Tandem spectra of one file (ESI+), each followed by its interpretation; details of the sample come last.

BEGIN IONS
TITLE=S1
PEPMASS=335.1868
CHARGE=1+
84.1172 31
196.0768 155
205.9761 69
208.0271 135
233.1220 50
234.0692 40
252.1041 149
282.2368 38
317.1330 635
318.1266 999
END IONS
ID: Composition C19H28ClN2O+; not identified further. This scan alone may not settle the call. Some main peaks are unassigned, so the spectrum may be mixed. Observed at 9.5 min.

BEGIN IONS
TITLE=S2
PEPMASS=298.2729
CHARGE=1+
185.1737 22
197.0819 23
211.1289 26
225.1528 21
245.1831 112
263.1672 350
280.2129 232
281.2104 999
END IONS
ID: Ion formula probably C18H36NO2+. Some main peaks are unassigned, so the spectrum may be mixed. Observed at 9.8 min.

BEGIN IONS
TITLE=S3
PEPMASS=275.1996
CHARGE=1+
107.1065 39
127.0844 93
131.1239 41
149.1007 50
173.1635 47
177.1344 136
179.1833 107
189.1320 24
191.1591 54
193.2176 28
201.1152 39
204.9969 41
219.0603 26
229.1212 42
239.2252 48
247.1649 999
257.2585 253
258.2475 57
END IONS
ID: Composition C18H27O2+; not identified further. This scan alone may not settle the call. Some main peaks are unassigned, so the spectrum may be mixed. Observed at 9.8 min.

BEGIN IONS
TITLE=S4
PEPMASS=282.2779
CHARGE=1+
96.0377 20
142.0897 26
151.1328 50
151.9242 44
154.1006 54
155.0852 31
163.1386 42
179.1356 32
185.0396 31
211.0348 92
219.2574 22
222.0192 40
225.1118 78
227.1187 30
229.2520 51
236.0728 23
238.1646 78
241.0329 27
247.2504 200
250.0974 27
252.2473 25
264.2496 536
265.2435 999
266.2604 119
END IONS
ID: Ion formula probably C18H36NO+. Some main peaks are unassigned, so the spectrum may be mixed. Observed at 9.8 min.

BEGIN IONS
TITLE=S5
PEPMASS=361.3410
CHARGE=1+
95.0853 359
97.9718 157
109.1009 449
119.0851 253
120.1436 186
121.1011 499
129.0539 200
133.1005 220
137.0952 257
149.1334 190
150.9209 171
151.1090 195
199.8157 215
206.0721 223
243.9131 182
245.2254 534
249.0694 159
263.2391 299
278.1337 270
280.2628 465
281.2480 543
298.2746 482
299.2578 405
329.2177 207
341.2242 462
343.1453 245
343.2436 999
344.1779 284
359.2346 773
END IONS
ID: Fragments with one fitting formula: 133.1005 C10H13+, 121.1011 C9H13+, 119.0851 C9H11+, 109.1009 C8H13+, 95.0853 C7H11+. Observed at 9.9 min.

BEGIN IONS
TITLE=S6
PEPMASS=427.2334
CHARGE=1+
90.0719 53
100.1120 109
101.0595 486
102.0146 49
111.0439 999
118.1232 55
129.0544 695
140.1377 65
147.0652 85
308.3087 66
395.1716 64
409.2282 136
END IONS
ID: Fragments with one fitting formula: 129.0544 C6H9O3+, 111.0439 C6H7O2+, 101.0595 C5H9O2+, 100.1120 C6H14N+. Observed at 9.9 min.

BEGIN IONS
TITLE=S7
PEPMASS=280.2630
123.1186 21
156.1786 32
161.1281 27
165.0502 41
170.1860 33
175.1854 21
179.2324 31
210.1050 24
221.2740 20
224.2583 22
245.1961 436
262.2665 116
263.2361 999 C18H31O+ (NH3 lost)
END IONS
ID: Ion formula probably C18H34NO+. This scan alone may not settle the call. Observed at 10.0 min.

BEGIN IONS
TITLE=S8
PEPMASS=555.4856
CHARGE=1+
278.1924 100
497.3987 27
503.4234 60
520.4807 160
521.4203 251
537.5743 27
538.4604 999 C36H60NO2+ (NH3 lost)
539.3662 75
END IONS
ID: [M+H]+ of C36H62N2O2; a weak lead is N-[2-(5-hydroxy-1H-indol-3-yl)ethyl]hexacosanamide, CCCCCCCCCCCCCCCCCCCCCCCCCC(=O)NCCc1c[nH]c2ccc(O)cc12 or something close to it. This scan alone may not settle the call. Observed at 10.1 min.
Chance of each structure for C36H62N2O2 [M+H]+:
- N-[2-(5-hydroxy-1H-indol-3-yl)ethyl]hexacosanamide, CCCCCCCCCCCCCCCCCCCCCCCCCC(=O)NCCc1c[nH]c2ccc(O)cc12: 0.31
- not listed: 0.69

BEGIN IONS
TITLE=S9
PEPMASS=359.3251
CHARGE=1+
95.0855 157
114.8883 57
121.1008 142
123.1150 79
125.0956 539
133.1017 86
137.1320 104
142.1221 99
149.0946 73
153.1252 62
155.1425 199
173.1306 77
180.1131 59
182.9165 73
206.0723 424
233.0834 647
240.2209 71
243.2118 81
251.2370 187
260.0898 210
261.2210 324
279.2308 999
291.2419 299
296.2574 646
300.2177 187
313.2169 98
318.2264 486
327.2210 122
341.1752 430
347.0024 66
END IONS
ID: Fragments with one fitting formula: 137.1320 C10H17+, 121.1008 C9H13+, 95.0855 C7H11+. Observed at 10.3 min.

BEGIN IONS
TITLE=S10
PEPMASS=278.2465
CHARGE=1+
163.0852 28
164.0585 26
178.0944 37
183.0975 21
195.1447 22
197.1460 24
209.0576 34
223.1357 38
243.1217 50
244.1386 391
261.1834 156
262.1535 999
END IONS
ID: Composition C18H32NO+; not identified further. This scan alone may not settle the call. Some main peaks are unassigned, so the spectrum may be mixed. Observed at 10.5 min.

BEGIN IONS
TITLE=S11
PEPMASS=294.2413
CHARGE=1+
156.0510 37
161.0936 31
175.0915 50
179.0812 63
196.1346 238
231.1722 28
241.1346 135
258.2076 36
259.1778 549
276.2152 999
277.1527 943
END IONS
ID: Composition C18H32NO2+; not identified further. This scan alone may not settle the call. Some main peaks are unassigned, so the spectrum may be mixed. Observed at 10.5 min.

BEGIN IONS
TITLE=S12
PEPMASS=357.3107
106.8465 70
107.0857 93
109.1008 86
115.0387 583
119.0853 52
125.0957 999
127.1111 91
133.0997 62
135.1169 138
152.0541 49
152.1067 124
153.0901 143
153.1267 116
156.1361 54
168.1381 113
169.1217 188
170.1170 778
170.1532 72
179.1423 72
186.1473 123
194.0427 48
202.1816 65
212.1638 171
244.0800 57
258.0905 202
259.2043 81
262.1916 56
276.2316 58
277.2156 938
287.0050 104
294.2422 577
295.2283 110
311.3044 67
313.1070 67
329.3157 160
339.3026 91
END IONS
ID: Precursor loses CO to 329.3157. Formula candidates: C20H41N2O3+ (72% of fragment height). If right, neutral C20H40N2O3, [M+H]+. If C20H41N2O3+: fragments: 329.3157 C19H41N2O2+, 311.3044 C19H39N2O+, 294.2422 C18H32NO2+, 276.2316 C18H30NO+, 212.1638 C12H22NO2+, 179.1423 C12H19O+, 170.1532 C10H20NO+, 170.1170 C9H16NO2+, 169.1217 C10H17O2+, 168.1381 C10H18NO+, 153.1267 C10H17O+, 153.0901 C9H13O2+, 152.1067 C9H14NO+, 135.1169 C10H15+, 127.1111 C8H15O+, 125.0957 C8H13O+, 119.0853 C9H11+, 115.0387 C5H7O3+, 109.1008 C8H13+, 107.0857 C8H11+. Observed at 10.5 min.

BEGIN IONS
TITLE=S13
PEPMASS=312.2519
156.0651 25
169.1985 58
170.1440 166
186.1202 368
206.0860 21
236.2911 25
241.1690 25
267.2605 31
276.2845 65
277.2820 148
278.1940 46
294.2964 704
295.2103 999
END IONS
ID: Composition C18H34NO3+; not identified further. This ion alone may not settle the call. Some main peaks are unassigned, so the spectrum may be mixed. Observed at 10.6 min.

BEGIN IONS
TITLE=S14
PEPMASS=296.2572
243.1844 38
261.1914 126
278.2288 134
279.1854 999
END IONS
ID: Ion formula probably C18H34NO2+. This ion alone may not settle the call. Some main peaks are unassigned, so the spectrum may be mixed. Observed at 10.6 min.

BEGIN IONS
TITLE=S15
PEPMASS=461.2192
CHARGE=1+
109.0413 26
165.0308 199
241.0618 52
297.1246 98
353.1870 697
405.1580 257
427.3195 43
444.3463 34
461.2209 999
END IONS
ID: Precursor loses C4H8 to 405.1580. Formula candidates: C22H39O6P2+ (81% of fragment height). Observed at 10.8 min.

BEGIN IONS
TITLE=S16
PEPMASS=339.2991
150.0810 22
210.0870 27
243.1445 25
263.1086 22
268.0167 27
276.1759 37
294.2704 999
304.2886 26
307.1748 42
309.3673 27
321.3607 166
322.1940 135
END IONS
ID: Composition C20H39N2O2+; not identified further. This ion alone may not settle the call. Some main peaks are unassigned, so the spectrum may be mixed. Observed at 10.9 min.

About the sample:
Sample origin: Mus musculus
Mass spectrometer: LTQ Orbitrap Velos
Run details: method: LC-MS/MS lipidomics, positive mode, C18 150 mm; extract: MPLEx chloroform/methanol, lipid phase; material: brain cortex; time: 6 days; treatment: mock (PBS); strain: C57BL/6J
Study: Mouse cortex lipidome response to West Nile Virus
